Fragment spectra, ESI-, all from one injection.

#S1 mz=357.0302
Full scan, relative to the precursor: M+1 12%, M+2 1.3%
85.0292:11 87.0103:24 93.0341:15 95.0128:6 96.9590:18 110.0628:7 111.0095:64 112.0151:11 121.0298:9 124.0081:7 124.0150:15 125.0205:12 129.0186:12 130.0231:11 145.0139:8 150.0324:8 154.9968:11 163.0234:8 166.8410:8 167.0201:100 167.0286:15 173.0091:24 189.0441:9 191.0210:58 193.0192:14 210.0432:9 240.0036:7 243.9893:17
Ion formula C10H6N8NaO6-; adduct and structure open. This ion alone may not settle the call. Elutes at 53 s. Energy setting: 15.

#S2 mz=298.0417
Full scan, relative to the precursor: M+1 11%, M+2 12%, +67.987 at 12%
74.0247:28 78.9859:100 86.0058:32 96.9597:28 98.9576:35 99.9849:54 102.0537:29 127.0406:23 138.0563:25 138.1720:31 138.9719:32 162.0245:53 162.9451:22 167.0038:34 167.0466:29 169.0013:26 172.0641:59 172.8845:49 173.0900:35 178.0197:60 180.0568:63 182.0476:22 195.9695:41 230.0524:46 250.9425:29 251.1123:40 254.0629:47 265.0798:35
Ranked ion formulas (unconfirmed): C12H13ClN3O2S- (58% of fragment height). Precursor loses C5H7NO3 to 169.0013. Low-mass fragments fit 74.0247 C2H4NO2-. Commonly read as 74.0247 (glycinate), though other structures fit. Elutes at 93 s. Energy setting: 15.

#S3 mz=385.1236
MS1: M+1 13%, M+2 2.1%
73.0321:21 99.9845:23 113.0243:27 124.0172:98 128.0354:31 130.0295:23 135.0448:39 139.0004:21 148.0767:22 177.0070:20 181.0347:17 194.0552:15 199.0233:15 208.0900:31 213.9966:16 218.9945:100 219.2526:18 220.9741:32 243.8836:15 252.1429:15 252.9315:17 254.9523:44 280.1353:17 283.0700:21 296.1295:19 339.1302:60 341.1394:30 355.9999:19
Low-mass fragments fit 128.0354 C5H6NO3-. Elutes at 102 s. Energy setting: 15.

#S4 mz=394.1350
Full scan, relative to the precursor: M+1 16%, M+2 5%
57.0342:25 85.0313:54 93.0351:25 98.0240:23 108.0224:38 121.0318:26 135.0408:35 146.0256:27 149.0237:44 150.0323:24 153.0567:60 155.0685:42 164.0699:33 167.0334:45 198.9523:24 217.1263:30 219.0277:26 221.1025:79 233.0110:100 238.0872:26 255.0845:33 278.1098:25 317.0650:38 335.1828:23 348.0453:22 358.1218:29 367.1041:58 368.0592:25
Low-mass fragments fit 57.0342 C3H5O-. Elutes at 114 s. Energy setting: 15.

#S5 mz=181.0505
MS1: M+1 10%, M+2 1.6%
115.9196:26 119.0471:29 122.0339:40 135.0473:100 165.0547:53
Ion formula C9H9O4-; adduct and structure open. Elutes at 133 s. Energy setting: 15.

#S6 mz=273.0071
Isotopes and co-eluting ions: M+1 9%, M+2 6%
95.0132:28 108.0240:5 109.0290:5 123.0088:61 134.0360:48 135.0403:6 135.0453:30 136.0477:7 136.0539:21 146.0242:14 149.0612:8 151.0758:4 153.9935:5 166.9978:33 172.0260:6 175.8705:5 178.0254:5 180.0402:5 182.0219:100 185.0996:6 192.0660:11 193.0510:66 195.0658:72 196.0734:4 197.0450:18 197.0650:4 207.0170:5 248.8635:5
Ion formula probably C10H9O7S-. Elutes at 135 s. Energy setting: 15.
Peak formulas, by exact mass: 95.0132 = C5H3O2- | 109.0290 = C6H5O2- | 135.0453 = C8H7O2- | 149.0612 = C9H9O2- | 193.0510 = C10H9O4- loss of SO3 | 197.0450 = C9H9O5- loss of CO2S
Structure candidates for C10H10O7S [M-H]-, most likely first: ferulic acid 4-sulfate, COc1cc(C=CC(=O)O)ccc1OS(=O)(=O)O, p=31% | Isoferulic acid 3-sulfate, COc1ccc(C=CC(=O)O)cc1OS(=O)(=O)O, p=5% | methyl 3-(4-hydroxy-3-sulfooxyphenyl)prop-2-enoate, COC(=O)C=Cc1ccc(O)c(OS(=O)(=O)O)c1, p=3% | something else, p=61%

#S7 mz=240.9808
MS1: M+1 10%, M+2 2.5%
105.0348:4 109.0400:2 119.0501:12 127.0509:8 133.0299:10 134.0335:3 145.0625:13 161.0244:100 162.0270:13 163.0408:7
Ion formula C7H6NaO6S-; adduct and structure open. This ion alone may not settle the call. Some main peaks are unassigned, so the spectrum may be mixed. Elutes at 141 s. Energy setting: 15.

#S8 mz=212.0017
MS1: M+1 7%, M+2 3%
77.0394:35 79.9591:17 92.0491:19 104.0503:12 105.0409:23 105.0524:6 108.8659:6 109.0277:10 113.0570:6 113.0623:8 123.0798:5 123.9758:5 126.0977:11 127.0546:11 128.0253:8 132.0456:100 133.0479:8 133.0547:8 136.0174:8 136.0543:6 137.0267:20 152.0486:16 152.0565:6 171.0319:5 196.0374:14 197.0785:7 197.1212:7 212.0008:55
C8H6NO4S-; most likely C8H7NO4S as [M-H]-. No structure assigned. Elutes at 146 s. Energy setting: 15.
Peak formulas, by exact mass: 77.0394 = C6H5- | 104.0503 = C7H6N- | 132.0456 = C8H6NO- loss of SO3 | 212.0008 = C8H6NO4S- precursor
Structure candidates for C8H7NO4S [M-H]-, most likely first: Indoxyl sulfate, O=S(=O)(O)Oc1c[nH]c2ccccc12, p=24% | 1H-indol-7-yl hydrogen sulfate, O=S(=O)(O)Oc1cccc2cc[nH]c12, p=4% | something else, p=72%

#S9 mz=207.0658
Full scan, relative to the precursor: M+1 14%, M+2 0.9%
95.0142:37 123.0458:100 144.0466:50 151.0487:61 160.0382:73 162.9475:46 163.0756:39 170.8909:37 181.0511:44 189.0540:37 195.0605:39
Ion formula probably C11H11O4-. Some main peaks are unassigned, so the spectrum may be mixed. Elutes at 151 s. Energy setting: 15.

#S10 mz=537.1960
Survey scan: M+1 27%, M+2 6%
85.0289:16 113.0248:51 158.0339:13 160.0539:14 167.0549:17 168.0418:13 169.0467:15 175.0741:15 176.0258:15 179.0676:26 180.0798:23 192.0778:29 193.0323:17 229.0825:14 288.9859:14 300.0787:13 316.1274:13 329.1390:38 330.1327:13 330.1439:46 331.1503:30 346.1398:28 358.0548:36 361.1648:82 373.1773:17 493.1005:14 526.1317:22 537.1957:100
Precursor loses C6H8O6 to 361.1648. Low-mass fragments fit 113.0248 C5H5O3-. Commonly read as 113.0248 (hexuronic acid or hexose fragment), though other structures fit. Elutes at 159 s. Energy setting: 15.

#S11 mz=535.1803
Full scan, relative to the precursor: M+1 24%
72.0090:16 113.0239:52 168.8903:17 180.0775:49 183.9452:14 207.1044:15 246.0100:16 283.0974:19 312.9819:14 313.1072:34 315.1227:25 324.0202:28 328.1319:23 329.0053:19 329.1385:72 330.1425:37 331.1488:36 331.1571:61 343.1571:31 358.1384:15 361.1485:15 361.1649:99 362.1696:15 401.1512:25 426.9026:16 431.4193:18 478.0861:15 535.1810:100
Low-mass fragments fit 72.0090 C2H2NO2-. Elutes at 162 s. Energy setting: 15.

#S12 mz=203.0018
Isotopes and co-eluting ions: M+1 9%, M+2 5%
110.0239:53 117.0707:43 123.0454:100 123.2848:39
Ion formula C7H7O5S-; adduct and structure open. This scan alone may not settle the call. Some main peaks are unassigned, so the spectrum may be mixed. Elutes at 167 s. Energy setting: 15.

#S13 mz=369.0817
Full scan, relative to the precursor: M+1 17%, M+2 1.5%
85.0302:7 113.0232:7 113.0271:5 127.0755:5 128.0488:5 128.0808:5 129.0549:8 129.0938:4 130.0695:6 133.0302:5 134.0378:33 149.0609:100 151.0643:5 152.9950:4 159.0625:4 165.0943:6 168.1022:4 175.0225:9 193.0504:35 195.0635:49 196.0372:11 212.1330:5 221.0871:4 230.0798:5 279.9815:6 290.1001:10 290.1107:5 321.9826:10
C16H17O10-; most likely C16H18O10 as [M-H]-. No structure assigned. Elutes at 175 s. Energy setting: 15.
Peak formulas, by exact mass: 85.0302 = C4H5O2- | 113.0232 = C5H5O3- | 127.0755 = C7H11O2- | 129.0549 = C6H9O3- | 133.0302 = C8H5O2- | 149.0609 = C9H9O2- | 193.0504 = C10H9O4-

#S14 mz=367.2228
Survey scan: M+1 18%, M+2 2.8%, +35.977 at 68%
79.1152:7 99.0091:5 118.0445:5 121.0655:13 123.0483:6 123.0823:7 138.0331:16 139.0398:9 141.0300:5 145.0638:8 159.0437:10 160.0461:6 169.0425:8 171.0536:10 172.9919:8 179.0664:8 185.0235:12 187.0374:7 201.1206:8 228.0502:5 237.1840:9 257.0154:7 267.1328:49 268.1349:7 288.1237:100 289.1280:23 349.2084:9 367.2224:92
Low-mass fragments fit 141.0300 C5H5N2O3-, 99.0091 C4H3O3-. Elutes at 186 s. Energy setting: 15.

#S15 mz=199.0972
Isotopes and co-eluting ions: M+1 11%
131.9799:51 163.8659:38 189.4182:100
Ion formula probably C10H15O4-. This ion alone may not settle the call. Some main peaks are unassigned, so the spectrum may be mixed. Elutes at 196 s. Energy setting: 15.

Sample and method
Mass spectrometer: Waters SYNAPT G2-S
